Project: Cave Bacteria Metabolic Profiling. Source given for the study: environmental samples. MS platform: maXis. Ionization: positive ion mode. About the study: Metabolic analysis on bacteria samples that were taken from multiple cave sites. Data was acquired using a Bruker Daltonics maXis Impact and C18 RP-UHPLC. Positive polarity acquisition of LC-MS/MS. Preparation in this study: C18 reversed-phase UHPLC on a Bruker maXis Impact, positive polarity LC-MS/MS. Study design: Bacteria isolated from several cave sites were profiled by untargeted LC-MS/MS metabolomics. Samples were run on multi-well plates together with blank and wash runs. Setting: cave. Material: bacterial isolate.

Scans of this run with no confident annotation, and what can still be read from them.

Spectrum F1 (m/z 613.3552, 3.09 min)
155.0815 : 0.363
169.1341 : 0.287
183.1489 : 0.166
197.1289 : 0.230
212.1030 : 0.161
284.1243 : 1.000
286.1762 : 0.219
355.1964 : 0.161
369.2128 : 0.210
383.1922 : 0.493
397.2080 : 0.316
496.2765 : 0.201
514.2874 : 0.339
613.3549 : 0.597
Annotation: Likely formula C28H48N6O9 ([M+H]+, ion C28H49N6O9+). This scan alone may not settle the call.

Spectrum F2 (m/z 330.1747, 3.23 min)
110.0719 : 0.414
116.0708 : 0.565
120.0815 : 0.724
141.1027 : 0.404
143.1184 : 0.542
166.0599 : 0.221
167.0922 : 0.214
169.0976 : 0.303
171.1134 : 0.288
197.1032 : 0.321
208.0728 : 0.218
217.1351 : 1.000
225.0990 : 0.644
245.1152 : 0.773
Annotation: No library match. Formula: undetermined. Low-mass fragments fit 116.0708 C5H10NO2+.

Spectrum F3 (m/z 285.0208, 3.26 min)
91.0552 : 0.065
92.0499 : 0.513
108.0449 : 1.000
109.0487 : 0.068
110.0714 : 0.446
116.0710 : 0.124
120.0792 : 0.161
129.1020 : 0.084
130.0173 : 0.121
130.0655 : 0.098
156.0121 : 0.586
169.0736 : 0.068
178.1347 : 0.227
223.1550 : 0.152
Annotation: Assigned ions: 156.0121 C6H6NO2S+, 130.0173 C4H5ClN3+, 120.0792 C8H10N+, 110.0714 C5H8N3+, 108.0449 C6H6NO+, 92.0499 C6H6N+. [M+H]+ of C10H9ClN4O2S; best candidate, uncertain: Sulfachloropyridazine, Nc1ccc(S(=O)(=O)Nc2ccc(Cl)nn2)cc1. Class: Benzene and substituted derivatives.
Candidates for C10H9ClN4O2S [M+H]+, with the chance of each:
  Sulfachloropyridazine, Nc1ccc(S(=O)(=O)Nc2ccc(Cl)nn2)cc1, p=0.56
  Sulfaclozine, Nc1ccc(S(=O)(=O)Nc2cncc(Cl)n2)cc1, p=0.13
  something else, p=0.31

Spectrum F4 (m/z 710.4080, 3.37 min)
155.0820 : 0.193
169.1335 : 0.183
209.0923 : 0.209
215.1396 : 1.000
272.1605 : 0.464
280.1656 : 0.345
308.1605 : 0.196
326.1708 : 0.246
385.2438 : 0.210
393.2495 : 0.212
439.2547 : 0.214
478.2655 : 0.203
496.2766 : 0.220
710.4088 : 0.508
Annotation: Main product ions: 280.1656 C14H22N3O3+, 215.1396 C10H19N2O3+. [M+H]+ of C33H55N7O10; a weak lead is CC(C)CC(NC(=O)C(NC(=O)C1CCCN1C(=O)C(N)CCC(=O)O)C(C)C)C(=O)NCC(=O)N1CCCC1C(=O)NC(C(=O)O)C(C)C or something close to it. Class: Polypeptides.
Candidates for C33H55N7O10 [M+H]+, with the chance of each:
  CC(C)CC(NC(=O)C(NC(=O)C1CCCN1C(=O)C(N)CCC(=O)O)C(C)C)C(=O)NCC(=O)N1CCCC1C(=O)NC(C(=O)O)C(C)C, p=0.66
  something else, p=0.34

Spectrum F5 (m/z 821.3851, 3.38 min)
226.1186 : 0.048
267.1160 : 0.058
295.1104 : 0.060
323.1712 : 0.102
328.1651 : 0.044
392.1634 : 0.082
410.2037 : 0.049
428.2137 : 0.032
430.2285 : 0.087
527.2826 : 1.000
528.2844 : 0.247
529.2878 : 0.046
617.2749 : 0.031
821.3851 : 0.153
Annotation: Likely formula C37H56N8O11S ([M+H]+, ion C37H57N8O11S+).
Candidates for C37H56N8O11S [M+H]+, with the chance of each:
  CC(C)C(NC(=O)C(CO)NC(=O)C(CCC(N)=O)NC(=O)C1CCCN1C(=O)C1CCCN1C(=O)C(Cc1ccccc1)NC(=O)C(N)CCS(C)=O)C(=O)O (in silico), p=0.14
  something else, p=0.86

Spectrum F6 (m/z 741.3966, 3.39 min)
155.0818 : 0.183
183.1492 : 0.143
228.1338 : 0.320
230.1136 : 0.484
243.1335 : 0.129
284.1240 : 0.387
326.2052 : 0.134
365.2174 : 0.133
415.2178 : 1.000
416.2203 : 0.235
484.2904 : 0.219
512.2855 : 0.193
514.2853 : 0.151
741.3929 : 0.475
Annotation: Likely formula C36H52N8O9 ([M+H]+, ion C36H53N8O9+). This scan alone may not settle the call.
Candidates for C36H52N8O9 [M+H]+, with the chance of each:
  CCC(C)C(NC(=O)C1CCCN1C(=O)CNC(=O)C1CCCN1C(=O)C(N)Cc1ccccc1)C(=O)N1CCCC1C(=O)NC(CC(N)=O)C(=O)O, p=0.45
  something else, p=0.55

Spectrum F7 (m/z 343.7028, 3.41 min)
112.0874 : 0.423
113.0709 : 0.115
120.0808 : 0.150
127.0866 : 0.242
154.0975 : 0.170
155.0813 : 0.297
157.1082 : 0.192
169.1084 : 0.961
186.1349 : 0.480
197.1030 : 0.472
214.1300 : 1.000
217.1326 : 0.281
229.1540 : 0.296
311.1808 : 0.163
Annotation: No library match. Formula: undetermined.

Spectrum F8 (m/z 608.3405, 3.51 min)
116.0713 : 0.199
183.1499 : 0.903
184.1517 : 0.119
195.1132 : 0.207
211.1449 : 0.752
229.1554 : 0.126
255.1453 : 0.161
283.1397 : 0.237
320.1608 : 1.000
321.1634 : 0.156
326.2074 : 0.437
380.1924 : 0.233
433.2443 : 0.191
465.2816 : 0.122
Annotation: Assigned ions: 211.1449 C11H19N2O2+, 195.1132 C10H15N2O2+, 183.1499 C10H19N2O+. Likely formula C28H45N7O8 ([M+H]+, ion C28H46N7O8+).

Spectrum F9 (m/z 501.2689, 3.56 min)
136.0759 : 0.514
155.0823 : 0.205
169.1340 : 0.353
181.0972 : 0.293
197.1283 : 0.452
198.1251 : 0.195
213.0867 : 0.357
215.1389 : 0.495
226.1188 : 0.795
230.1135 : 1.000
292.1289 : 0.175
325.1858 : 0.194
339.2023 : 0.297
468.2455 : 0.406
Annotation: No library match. Formula: undetermined.

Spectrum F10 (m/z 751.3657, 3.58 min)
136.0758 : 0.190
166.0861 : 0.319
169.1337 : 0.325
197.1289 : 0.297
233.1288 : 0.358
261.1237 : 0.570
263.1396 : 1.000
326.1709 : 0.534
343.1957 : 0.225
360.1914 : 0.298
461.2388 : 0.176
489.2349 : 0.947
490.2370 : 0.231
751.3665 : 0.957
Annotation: Likely CC(C)C(NC(=O)C1CCCN1C(=O)C(N)Cc1ccc(O)cc1)C(=O)NC(CCC(=O)O)C(=O)N1CCCC1C(=O)NC(Cc1ccccc1)C(=O)O or a close isomer (C38H50N6O10, [M+H]+). Class: Carboxylic acids and derivatives.
Candidates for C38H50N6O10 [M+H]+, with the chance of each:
  CC(C)C(NC(=O)C1CCCN1C(=O)C(N)Cc1ccc(O)cc1)C(=O)NC(CCC(=O)O)C(=O)N1CCCC1C(=O)NC(Cc1ccccc1)C(=O)O, p=0.78
  something else, p=0.22

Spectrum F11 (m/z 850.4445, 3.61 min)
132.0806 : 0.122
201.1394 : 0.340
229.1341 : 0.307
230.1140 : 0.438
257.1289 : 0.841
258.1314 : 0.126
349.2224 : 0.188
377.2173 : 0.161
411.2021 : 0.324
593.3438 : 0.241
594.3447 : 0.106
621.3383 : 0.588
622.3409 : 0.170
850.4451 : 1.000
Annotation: Fragment formulas: 229.1341 C14H17N2O+, 201.1394 C13H17N2+, 132.0806 C9H10N+. Ion formula probably C42H60N9O10+.

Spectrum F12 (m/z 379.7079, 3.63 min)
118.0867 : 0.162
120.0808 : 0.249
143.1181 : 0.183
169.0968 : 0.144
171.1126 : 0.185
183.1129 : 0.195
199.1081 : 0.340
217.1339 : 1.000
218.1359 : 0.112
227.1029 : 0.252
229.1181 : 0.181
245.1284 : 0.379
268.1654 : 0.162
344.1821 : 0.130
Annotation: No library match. Formula: undetermined. Low-mass fragments fit 118.0867 C5H12NO2+.

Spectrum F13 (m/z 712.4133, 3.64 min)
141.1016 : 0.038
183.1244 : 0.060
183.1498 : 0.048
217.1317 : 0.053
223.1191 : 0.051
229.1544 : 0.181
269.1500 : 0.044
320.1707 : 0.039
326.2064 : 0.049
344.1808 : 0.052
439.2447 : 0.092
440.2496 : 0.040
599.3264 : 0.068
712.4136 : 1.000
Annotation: Fragments: 183.1498 C10H19N2O+, 183.1244 C8H15N4O+, 141.1016 C7H13N2O+. Ion formula probably C35H54N9O7+.

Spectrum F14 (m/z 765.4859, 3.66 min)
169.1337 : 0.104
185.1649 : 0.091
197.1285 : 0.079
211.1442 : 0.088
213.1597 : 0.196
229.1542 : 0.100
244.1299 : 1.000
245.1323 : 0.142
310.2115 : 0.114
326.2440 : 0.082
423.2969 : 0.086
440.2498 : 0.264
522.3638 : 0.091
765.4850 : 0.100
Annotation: Main product ions: 185.1649 C10H21N2O+, 169.1337 C9H17N2O+. Likely formula C37H64N8O9 ([M+H]+, ion C37H65N8O9+).

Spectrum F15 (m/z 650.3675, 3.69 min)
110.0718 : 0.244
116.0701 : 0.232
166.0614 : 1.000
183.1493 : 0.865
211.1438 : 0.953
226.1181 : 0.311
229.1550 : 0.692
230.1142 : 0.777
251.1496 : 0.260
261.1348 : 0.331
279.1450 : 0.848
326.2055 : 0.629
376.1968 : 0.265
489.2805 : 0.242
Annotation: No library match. Formula: undetermined. Low-mass fragments fit 116.0701 C5H10NO2+.

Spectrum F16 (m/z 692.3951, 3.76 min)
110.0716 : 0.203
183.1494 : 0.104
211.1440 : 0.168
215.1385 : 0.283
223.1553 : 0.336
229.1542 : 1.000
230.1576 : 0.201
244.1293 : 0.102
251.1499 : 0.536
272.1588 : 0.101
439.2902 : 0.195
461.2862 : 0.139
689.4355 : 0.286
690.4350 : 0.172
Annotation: Likely formula C33H53N7O9 ([M+H]+, ion C33H54N7O9+). This scan alone may not settle the call.

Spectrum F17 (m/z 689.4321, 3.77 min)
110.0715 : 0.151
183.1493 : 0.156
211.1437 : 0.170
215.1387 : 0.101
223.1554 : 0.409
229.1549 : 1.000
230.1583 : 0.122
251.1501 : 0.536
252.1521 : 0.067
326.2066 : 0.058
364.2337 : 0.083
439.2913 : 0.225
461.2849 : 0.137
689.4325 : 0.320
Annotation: Fragment formulas: 229.1549 C11H21N2O3+, 183.1493 C10H19N2O+, 110.0715 C5H8N3+. [M+H]+ of C34H56N8O7; a weak lead is CC(C)CC(NC(=O)C1CCCN1C(=O)C(CC(C)C)NC(=O)C1CCCN1C(=O)C(CC(C)C)NC(=O)C(N)Cc1cnc[nH]1)C(=O)O or something close to it.
Candidates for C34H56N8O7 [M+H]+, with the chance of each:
  CC(C)CC(NC(=O)C1CCCN1C(=O)C(CC(C)C)NC(=O)C1CCCN1C(=O)C(CC(C)C)NC(=O)C(N)Cc1cnc[nH]1)C(=O)O, p=0.31
  CC(C)CC(N)C(=O)NC(Cc1cnc[nH]1)C(=O)NC(CC(C)C)C(=O)N1CCCC1C(=O)NC(CC(C)C)C(=O)N1CCCC1C(=O)O, p=0.04
  something else, p=0.65

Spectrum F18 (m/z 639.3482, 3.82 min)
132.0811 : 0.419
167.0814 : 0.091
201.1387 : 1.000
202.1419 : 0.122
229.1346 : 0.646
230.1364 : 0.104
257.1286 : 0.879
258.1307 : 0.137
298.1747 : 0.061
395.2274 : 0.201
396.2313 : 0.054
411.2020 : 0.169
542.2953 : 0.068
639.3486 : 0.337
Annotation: Main product ions: 257.1286 C15H17N2O2+, 201.1387 C13H17N2+. Likely formula C33H46N6O7 ([M+H]+, ion C33H47N6O7+).

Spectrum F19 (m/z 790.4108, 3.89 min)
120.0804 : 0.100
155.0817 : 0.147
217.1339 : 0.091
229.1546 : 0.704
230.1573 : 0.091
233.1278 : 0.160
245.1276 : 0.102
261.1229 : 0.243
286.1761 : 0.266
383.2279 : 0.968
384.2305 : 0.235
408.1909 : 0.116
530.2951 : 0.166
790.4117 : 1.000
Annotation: Main product ions: 261.1229 C14H17N2O3+, 233.1278 C13H17N2O2+, 229.1546 C11H21N2O3+, 155.0817 C7H11N2O2+. Likely CCC(C)C(NC(=O)C1CCCN1C(=O)CNC(=O)C1CCCN1C(=O)C(Cc1ccccc1)NC(=O)C1CCCN1C(=O)C(N)Cc1ccc(O)cc1)C(=O)O or a close isomer (C41H55N7O9, [M+H]+).
Candidates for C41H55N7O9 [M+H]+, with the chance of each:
  CCC(C)C(NC(=O)C1CCCN1C(=O)CNC(=O)C1CCCN1C(=O)C(Cc1ccccc1)NC(=O)C1CCCN1C(=O)C(N)Cc1ccc(O)cc1)C(=O)O, p=0.72
  something else, p=0.28

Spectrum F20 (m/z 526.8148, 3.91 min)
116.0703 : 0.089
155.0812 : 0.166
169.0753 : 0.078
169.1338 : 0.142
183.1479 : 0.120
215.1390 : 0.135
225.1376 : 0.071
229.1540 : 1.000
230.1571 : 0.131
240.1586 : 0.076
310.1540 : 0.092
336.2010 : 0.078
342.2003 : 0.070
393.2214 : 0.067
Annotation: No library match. Formula: undetermined. Low-mass fragments fit 116.0703 C5H10NO2+.

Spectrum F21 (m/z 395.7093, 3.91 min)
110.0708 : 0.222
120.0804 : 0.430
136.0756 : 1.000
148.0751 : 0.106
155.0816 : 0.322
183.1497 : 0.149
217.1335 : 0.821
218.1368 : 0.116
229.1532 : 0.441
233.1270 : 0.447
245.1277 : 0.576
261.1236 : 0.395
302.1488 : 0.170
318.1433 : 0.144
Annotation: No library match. Formula: undetermined.

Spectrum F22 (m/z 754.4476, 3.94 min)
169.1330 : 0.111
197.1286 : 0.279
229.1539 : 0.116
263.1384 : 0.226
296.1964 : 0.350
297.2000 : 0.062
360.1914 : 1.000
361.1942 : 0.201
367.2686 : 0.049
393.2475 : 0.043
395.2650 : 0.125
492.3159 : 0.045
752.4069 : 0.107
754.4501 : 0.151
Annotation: Fragments: 263.1384 C14H19N2O3+, 229.1539 C11H21N2O3+, 197.1286 C10H17N2O2+, 169.1330 C9H17N2O+. Likely formula C39H59N7O8 ([M+H]+, ion C39H60N7O8+). Class: Polypeptides.
Candidates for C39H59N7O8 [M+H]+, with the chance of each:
  CC(C)C(N)C(=O)N1CCCC1C(=O)NC(C(=O)NC(C(=O)N1CCCC1C(=O)N1CCCC1C(=O)NC(Cc1ccccc1)C(=O)O)C(C)C)C(C)C (in silico), p=0.12
  something else, p=0.88

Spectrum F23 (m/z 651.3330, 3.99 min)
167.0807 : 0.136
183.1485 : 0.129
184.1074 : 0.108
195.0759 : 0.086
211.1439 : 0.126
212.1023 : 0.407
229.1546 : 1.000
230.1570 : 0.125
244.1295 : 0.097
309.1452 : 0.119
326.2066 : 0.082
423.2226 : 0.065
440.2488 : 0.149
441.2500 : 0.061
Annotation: Likely formula C30H46N6O10 ([M+H]+, ion C30H47N6O10+). This scan alone may not settle the call.

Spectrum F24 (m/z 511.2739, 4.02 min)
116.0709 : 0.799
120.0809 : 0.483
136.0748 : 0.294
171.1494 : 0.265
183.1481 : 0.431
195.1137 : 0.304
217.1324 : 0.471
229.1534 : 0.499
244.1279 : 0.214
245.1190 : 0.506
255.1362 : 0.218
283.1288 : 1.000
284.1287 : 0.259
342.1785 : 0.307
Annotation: Likely formula C24H38N4O8 ([M+H]+, ion C24H39N4O8+). This scan alone may not settle the call.

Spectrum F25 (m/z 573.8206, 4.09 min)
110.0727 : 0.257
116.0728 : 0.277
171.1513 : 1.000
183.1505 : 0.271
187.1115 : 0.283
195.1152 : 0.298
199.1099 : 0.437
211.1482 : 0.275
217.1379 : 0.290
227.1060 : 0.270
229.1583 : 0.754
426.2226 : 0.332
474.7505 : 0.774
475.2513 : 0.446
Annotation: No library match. Formula: undetermined. Low-mass fragments fit 171.1513 C9H19N2O+.

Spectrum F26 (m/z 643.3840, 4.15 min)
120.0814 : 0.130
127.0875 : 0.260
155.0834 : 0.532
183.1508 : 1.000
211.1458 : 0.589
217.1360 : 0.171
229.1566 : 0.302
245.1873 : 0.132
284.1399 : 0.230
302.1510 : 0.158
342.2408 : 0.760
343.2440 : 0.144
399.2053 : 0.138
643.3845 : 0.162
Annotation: Peaks explained: 211.1458 C11H19N2O2+, 183.1508 C10H19N2O+, 155.0834 C7H11N2O2+, 127.0875 C6H11N2O+. [M+H]+ of C33H50N6O7; a weak lead is CCC(C)C(NC(=O)C1CCCN1C(=O)C(Cc1ccccc1)NC(=O)C1CCCN1C(=O)CN)C(=O)NC(CC(C)C)C(=O)O or something close to it.
Candidates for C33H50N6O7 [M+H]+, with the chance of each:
  CCC(C)C(NC(=O)C(NC(=O)C1CCCN1C(=O)C(Cc1ccccc1)NC(=O)C1CCCN1C(=O)CN)C(C)CC)C(=O)O, p=0.09
  CCC(C)C(NC(=O)C1CCCN1C(=O)C(Cc1ccccc1)NC(=O)C1CCCN1C(=O)CN)C(=O)NC(CC(C)C)C(=O)O, p=0.03
  something else, p=0.88

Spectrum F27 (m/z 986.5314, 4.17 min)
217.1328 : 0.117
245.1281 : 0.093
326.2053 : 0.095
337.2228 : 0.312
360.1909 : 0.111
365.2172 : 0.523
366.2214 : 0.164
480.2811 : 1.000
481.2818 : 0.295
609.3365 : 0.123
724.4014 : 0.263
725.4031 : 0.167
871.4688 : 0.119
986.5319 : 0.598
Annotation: [M+H]+ of C51H71N9O11; a weak lead is CCC(C)C(NC(=O)C1CCCN1C(=O)CNC(=O)C1CCCN1C(=O)C(Cc1ccccc1)NC(=O)C1CCCN1C(=O)C(Cc1ccc(O)cc1)NC(=O)C(N)C(C)C)C(=O)N1CCCC1C(=O)O or something close to it. Class: Carboxylic acids and derivatives.
Candidates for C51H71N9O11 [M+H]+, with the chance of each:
  CCC(C)C(NC(=O)C1CCCN1C(=O)CNC(=O)C1CCCN1C(=O)C(Cc1ccccc1)NC(=O)C1CCCN1C(=O)C(Cc1ccc(O)cc1)NC(=O)C(N)C(C)C)C(=O)N1CCCC1C(=O)O, p=0.53
  CC(C)CC(NC(=O)C1CCCN1C(=O)CNC(=O)C1CCCN1C(=O)C(Cc1ccccc1)NC(=O)C1CCCN1C(=O)C(Cc1ccc(O)cc1)NC(=O)C(N)C(C)C)C(=O)N1CCCC1C(=O)O (in silico), p=0.03
  something else, p=0.44

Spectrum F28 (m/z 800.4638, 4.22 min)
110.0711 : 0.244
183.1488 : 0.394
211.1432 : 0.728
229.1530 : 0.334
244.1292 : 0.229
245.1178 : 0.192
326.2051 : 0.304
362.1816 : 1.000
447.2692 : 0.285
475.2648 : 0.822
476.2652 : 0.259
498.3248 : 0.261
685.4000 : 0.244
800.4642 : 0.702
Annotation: Likely formula C40H61N7O10 ([M+H]+, ion C40H62N7O10+). This scan alone may not settle the call.

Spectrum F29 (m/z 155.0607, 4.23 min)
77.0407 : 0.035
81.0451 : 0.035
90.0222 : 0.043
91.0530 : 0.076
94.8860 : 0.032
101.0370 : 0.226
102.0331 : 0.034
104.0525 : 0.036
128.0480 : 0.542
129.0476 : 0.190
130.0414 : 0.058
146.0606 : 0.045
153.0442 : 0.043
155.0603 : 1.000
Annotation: Likely formula C10H6N2 ([M+H]+, ion C10H7N2+). This scan alone may not settle the call.
Candidates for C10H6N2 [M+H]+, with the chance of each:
  3,6-diazatricyclo[6.2.2.02,7]dodeca-1,3,5,7,9,11-hexaene, c1cnc2c3ccc(cc3)c2n1, p=0.11
  something else, p=0.89
